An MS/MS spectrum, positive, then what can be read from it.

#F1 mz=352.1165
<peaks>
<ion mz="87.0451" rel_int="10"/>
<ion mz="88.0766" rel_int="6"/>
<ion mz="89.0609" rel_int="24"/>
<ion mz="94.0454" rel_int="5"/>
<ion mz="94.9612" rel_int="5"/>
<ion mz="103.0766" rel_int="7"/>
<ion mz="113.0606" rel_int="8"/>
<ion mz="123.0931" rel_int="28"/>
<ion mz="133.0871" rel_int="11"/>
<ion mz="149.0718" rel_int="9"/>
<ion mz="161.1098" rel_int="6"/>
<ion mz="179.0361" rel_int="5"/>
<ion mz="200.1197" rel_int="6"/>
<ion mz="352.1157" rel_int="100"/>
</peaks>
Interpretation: Best ion formula, uncertain: C16H19KN5O2+. Another ion of the same compound would help confirm this. Observed at 131 s.
Peak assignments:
352.1157 = C16H19KN5O2+ precursor
149.0718 = C8H9N2O+
113.0606 = C6H9O2+
103.0766 = C5H11O2+
88.0766 = C4H10NO+
87.0451 = C4H7O2+

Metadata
Source: Homo sapiens
MS platform: Q Exactive
Preparation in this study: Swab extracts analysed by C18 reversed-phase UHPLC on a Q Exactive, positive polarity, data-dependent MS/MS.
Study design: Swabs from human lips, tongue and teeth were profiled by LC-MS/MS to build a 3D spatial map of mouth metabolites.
Method: C18 RP-UHPLC, Q Exactive, positive mode
Material: mouth swab
Project: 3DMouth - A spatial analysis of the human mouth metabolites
Keywords: Human, Swab, Mouth, Teeth
